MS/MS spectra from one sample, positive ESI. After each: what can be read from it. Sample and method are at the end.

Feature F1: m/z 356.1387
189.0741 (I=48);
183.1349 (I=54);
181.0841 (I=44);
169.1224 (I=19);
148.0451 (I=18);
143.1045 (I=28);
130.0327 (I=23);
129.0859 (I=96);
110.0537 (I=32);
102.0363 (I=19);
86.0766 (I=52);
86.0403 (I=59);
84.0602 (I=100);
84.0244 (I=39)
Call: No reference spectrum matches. No confident formula. RT = 83 s

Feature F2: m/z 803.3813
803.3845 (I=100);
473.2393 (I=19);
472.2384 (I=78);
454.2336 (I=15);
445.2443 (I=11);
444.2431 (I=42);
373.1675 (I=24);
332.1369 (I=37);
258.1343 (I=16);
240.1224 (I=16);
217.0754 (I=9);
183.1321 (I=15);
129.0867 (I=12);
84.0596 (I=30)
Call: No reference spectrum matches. No confident formula. RT = 98 s

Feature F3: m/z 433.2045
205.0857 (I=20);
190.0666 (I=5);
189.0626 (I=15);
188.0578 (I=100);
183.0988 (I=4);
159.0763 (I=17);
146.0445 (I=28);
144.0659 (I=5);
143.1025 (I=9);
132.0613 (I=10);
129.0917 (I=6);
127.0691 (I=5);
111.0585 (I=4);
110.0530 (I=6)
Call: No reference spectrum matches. No confident formula. Low-mass fragments fit 159.0763 C6H11N2O3+, 144.0659 C6H10NO3+, 129.0917 C7H13O2+. RT = 126 s

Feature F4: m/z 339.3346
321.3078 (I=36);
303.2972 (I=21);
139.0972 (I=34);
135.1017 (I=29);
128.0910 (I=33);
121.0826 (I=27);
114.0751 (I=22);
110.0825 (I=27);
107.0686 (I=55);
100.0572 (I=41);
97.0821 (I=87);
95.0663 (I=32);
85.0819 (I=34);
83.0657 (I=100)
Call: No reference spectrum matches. No confident formula. Low-mass fragments fit 139.0972 C6H11N4+, 135.1017 C6H15O3+. RT = 381 s

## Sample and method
MS platform: maXis
Run details: extract: methanol; method: polar C18 reverse phase, positive ESI, maXis Q-ToF; strain: Prevotella bivia DNF00650; run type: medium control; time: 72 h anaerobic incubation; medium: reinforced clostridial medium with bile salts
Dataset: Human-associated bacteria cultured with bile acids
